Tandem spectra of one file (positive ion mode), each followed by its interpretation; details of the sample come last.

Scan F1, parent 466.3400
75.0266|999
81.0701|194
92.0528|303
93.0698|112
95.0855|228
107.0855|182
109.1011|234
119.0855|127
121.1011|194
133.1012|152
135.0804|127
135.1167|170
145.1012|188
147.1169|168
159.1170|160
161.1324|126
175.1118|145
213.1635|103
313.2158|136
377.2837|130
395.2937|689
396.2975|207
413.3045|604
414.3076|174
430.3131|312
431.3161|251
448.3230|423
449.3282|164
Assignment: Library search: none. No confident formula. Low-mass fragments fit 161.1324 C12H17+, 159.1170 C12H15+, 147.1169 C11H15+, 145.1012 C11H13+, 135.1167 C10H15+, 133.1012 C10H13+, 119.0855 C9H11+, 109.1011 C8H13+, 107.0855 C8H11+, 95.0855 C7H11+, 93.0698 C7H9+, 81.0701 C6H9+. tR 4.8 min.

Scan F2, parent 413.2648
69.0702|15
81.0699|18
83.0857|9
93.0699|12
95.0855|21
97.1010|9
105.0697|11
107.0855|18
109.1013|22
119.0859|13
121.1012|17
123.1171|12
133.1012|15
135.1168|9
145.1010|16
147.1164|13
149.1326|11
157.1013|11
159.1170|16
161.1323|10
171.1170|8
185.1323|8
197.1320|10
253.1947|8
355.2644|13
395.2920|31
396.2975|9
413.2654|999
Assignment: Ion formula probably C24H38NaO4+. tR 4.8 min.
Peak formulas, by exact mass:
  69.0702 C5H9+
  81.0699 C6H9+
  83.0857 C6H11+
  93.0699 C7H9+
  95.0855 C7H11+
  97.1010 C7H13+
  105.0697 C8H9+
  107.0855 C8H11+
  109.1013 C8H13+
  119.0859 C9H11+
  123.1171 C9H15+
  133.1012 C10H13+
  135.1168 C10H15+
  145.1010 C11H13+
  147.1164 C11H15+
  149.1326 C11H17+
  157.1013 C12H13+
  159.1170 C12H15+
  161.1323 C12H17+
  171.1170 C13H15+
  185.1323 C14H17+
  197.1320 C15H17+
  253.1947 C19H25+
  355.2644 C24H35O2+ loss of H3NaO2
  413.2654 precursor

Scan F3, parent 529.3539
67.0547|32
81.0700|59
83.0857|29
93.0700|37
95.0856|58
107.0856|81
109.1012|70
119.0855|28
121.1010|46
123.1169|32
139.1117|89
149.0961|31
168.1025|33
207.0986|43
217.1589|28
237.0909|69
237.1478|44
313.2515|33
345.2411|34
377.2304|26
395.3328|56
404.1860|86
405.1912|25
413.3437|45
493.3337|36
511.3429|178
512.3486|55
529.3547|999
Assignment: Ion formula probably C32H49O6+. tR 4.9 min.
Peak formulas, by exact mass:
  67.0547 C5H7+
  81.0700 C6H9+
  83.0857 C6H11+
  93.0700 C7H9+
  95.0856 C7H11+
  107.0856 C8H11+
  109.1012 C8H13+
  119.0855 C9H11+
  123.1169 C9H15+
  139.1117 C9H15O+
  149.0961 C10H13O+
  217.1589 C15H21O+
  237.0909 C16H13O2+
  237.1478 C14H21O3+
  313.2515 C22H33O+
  345.2411 C22H33O3+
  377.2304 C22H33O5+
  395.3328 C28H43O+
  413.3437 C28H45O2+
  493.3337 C32H45O4+ loss of 2 H2O
  511.3429 C32H47O5+ loss of H2O
  529.3547 precursor

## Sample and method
Source: Rattus norvegicus
Mass spectrometer: Q Exactive
Study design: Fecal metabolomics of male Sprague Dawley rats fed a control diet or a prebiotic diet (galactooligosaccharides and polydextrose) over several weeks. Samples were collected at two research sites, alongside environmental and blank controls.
Sample: material: feces
Dataset: ONR RatStudy
Repository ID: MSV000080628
